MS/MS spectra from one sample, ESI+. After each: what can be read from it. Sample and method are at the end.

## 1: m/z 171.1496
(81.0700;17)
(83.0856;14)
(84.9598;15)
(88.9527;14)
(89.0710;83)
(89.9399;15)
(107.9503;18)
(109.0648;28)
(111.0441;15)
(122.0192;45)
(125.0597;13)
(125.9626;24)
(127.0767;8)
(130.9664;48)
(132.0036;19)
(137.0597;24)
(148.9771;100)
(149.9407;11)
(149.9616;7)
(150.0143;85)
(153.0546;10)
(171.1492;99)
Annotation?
Ion formula probably C9H19N2O+. This scan alone may not settle the call. Much of the strong signal is not assigned to this ion. Observed at 1.0 min.

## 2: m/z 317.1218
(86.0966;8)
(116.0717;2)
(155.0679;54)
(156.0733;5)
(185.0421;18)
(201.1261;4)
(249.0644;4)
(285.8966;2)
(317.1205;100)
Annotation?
Mass differences fit C6H10O5 to 155.0679. By mass alone: 86.0966 C5H12N+. Observed at 1.0 min.

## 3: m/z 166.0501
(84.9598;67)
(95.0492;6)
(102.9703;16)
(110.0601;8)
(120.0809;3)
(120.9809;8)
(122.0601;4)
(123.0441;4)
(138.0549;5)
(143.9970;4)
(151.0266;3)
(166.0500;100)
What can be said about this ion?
Composition C8H8NO3+; not identified further. May be an in-source fragment. Observed at 1.1 min.

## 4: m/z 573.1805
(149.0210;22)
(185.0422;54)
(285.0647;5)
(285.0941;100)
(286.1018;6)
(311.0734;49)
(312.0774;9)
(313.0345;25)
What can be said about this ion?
C23H34NaO15+; most likely C23H34O15 as [M+Na]+. No structure assigned. Confidence 0.78. Observed at 1.2 min.

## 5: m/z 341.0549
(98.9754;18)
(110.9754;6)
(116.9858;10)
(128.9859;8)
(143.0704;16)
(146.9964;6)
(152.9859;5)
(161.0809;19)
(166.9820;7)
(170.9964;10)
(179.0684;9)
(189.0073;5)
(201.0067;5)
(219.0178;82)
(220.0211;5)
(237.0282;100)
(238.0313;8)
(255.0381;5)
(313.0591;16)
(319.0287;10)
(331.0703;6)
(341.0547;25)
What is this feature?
Mass differences fit CO to 313.0591. By mass alone: 143.0704 C7H11O3+. Formula candidates: C12H13N4O6S+ 0.51; C11H19O8P2+ 0.46. If right, neutral C12H12N4O6S, [M+H]+. Observed at 1.2 min.

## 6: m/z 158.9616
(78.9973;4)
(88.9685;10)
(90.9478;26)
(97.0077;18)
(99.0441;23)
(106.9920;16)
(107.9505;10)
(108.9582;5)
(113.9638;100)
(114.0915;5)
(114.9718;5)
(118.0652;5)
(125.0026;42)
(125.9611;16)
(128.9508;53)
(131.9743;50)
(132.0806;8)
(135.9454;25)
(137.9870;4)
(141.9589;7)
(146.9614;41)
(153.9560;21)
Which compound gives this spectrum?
Reads as inorganic or metal-containing ion. Confidence 0.80. Observed at 1.0 min.

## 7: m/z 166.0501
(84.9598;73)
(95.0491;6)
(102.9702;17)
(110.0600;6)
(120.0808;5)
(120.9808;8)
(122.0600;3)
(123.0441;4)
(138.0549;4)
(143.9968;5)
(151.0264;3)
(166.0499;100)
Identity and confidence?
Composition C8H8NO3+; not identified further. May be an in-source fragment. Observed at 1.0 min.

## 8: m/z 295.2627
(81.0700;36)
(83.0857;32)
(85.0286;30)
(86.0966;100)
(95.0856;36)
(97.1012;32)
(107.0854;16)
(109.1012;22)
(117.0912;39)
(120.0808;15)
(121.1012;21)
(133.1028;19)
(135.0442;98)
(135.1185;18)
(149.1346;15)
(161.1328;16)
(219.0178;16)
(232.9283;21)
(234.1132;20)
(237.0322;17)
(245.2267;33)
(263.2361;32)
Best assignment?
Mass differences fit CH4O to 263.2361. By mass alone: 117.0912 C6H13O2+, 97.1012 C7H13+, 95.0856 C7H11+, 86.0966 C5H12N+, 81.0700 C6H9+. Possible markers: 86.0966 (leucine or isoleucine immonium). Observed at 1.2 min.

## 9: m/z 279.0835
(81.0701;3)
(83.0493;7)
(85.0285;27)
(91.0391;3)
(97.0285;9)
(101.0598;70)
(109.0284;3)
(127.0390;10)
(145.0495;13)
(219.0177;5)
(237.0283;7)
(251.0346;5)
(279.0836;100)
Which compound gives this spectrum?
[M+Na]+ of C12H16O6; a weak lead is phenylglucoside, OCC1OC(Oc2ccccc2)C(O)C(O)C1O or something close to it. This ion alone may not settle the call. Confidence 0.59. Observed at 1.2 min.

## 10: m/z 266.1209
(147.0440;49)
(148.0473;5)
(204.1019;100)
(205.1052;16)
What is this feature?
C14H20NO2S+; most likely C14H20NO2S as [M]+. No structure assigned. Confidence 0.87. Observed at 1.2 min.
Chance of each structure for C14H20NO2S [M]+: C[S+](C)CCCNC(=O)C=Cc1ccc(O)cc1 (in silico), p=24% | not listed, p=76%

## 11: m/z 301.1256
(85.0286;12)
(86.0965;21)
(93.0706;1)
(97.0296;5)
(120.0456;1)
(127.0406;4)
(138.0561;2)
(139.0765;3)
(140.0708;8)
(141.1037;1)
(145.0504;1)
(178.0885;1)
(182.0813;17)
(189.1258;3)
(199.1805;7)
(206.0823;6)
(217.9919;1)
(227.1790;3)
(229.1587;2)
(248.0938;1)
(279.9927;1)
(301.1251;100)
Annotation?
By mass alone: 140.0708 C7H10NO2+, 93.0706 C7H9+, 86.0965 C5H12N+, 85.0286 C4H5O2+. Possible markers: 86.0965 (leucine or isoleucine immonium). Observed at 1.3 min.

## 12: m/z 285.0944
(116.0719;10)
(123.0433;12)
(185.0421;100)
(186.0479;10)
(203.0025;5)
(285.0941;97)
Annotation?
C11H18NaO7+; most likely C11H18O7 as [M+Na]+. No structure assigned. This scan alone may not settle the call. Confidence 0.80. Observed at 1.0 min.

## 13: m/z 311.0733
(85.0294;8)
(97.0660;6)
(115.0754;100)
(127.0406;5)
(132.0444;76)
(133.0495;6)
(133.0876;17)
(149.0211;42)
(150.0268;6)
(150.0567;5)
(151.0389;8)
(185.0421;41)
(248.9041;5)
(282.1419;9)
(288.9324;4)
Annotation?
Mass differences fit C6H10O5 to 149.0211. C12H16NaO8+; most likely C12H16O8 as [M+Na]+. No structure assigned. Confidence 0.81. Observed at 1.1 min.

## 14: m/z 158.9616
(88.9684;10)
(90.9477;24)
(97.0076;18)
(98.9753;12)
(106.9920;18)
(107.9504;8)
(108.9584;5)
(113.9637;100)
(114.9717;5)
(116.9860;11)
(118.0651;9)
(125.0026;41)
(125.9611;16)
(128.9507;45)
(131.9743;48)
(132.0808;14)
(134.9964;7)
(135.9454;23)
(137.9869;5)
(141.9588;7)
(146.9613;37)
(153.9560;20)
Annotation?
Reads as inorganic or metal-containing ion. Confidence 0.80. Observed at 1.1 min.

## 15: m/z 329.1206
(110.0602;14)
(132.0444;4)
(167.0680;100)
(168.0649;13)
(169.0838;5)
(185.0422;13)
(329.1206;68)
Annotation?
Mass differences fit C6H10O5 to 167.0680. C13H22NaO8+; most likely C13H22O8 as [M+Na]+. No structure assigned. Confidence 0.70. Observed at 1.1 min.

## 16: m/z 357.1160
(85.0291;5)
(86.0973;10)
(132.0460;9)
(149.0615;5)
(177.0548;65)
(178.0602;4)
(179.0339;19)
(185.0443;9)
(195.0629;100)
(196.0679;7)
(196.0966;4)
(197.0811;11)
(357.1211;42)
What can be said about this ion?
Mass differences fit C6H10O5 to 195.0629. C14H22NaO9+; most likely C14H22O9 as [M+Na]+. No structure assigned. Confidence 0.80. Observed at 1.1 min.

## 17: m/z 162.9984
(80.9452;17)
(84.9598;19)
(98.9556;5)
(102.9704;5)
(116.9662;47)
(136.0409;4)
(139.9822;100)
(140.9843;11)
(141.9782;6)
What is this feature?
Reads as inorganic or metal-containing ion. Confidence 0.80. Observed at 1.1 min.

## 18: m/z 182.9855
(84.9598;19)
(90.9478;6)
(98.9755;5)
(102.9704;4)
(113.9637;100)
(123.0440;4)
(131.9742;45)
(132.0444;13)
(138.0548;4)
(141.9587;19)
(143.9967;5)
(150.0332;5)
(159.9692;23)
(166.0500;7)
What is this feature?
Reads as inorganic or metal-containing ion. Confidence 0.80. Observed at 1.0 min.

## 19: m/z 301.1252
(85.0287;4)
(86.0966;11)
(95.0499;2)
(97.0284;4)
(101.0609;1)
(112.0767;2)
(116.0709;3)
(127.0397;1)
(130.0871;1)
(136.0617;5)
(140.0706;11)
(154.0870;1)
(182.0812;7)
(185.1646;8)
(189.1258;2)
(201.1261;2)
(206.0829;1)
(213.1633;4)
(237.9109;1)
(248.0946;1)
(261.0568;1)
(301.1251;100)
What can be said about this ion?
By mass alone: 140.0706 C7H10NO2+, 97.0284 C5H5O2+, 95.0499 C6H7O+, 86.0966 C5H12N+, 85.0287 C4H5O2+. Possible markers: 86.0966 (leucine or isoleucine immonium). Observed at 1.1 min.

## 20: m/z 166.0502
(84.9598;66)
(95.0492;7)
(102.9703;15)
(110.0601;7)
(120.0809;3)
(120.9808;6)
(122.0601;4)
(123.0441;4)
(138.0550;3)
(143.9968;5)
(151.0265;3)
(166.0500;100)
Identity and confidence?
Probably not a sample metabolite as such: calcium adduct ion, CaC2H12N3O3+. Confidence 0.59. Observed at 1.2 min.

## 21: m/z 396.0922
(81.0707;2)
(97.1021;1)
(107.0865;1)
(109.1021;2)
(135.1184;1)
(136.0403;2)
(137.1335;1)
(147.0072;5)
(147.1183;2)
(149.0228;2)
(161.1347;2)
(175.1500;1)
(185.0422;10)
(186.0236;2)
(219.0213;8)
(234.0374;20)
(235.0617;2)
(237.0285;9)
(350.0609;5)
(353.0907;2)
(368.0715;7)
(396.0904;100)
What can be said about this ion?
C15H19NNaO10+; most likely C15H19NO10 as [M+Na]+. No structure assigned. This scan alone may not settle the call. Confidence 0.73. Observed at 1.1 min.
Chance of each structure for C15H19NO10 [M+Na]+: DIMBOA + O-Hex, COc1ccc2c(c1)OC(OC1OC(CO)C(O)C(O)C1O)C(=O)N2O, p=35% | COC(=O)CC(C=CC(=O)O)=C(C#N)OC1OC(CO)C(O)C(O)C1O, p=5% | not listed, p=60%

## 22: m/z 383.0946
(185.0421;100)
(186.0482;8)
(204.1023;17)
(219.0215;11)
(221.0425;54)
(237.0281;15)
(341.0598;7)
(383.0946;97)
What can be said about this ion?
Mass differences fit C6H10O5 to 221.0425. Likely Benzoic acid + 1O, 2MeO, O-Hex, COc1cc(C(=O)OC2OC(CO)C(O)C(O)C2O)cc(OC)c1O or a close isomer (C15H20O10, [M+Na]+). Confidence 0.76. Observed at 1.3 min.
Chance of each structure for C15H20O10 [M+Na]+: Benzoic acid + 1O, 2MeO, O-Hex, COc1cc(C(=O)OC2OC(CO)C(O)C(O)C2O)cc(OC)c1O, p=6% | Glucosyringic acid, COc1cc(C(=O)O)cc(OC)c1OC1OC(CO)C(O)C(O)C1O, p=5% | COc1cc(C(=O)OC2OC(CO)C(O)C(O)C2O)cc(O)c1OC, p=3% | not listed, p=86%

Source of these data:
Sample origin: Zea mays with Bacillus subtilis
Acquired on: Q-Exactive
Preparation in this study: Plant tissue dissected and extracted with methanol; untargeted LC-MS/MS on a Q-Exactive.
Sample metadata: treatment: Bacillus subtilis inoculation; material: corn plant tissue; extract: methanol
Title: Corn-Bacillus Interaction V
Keywords: Metabolomics, LC-MS/MS, Corn, Plant Microbe interaction
Accession: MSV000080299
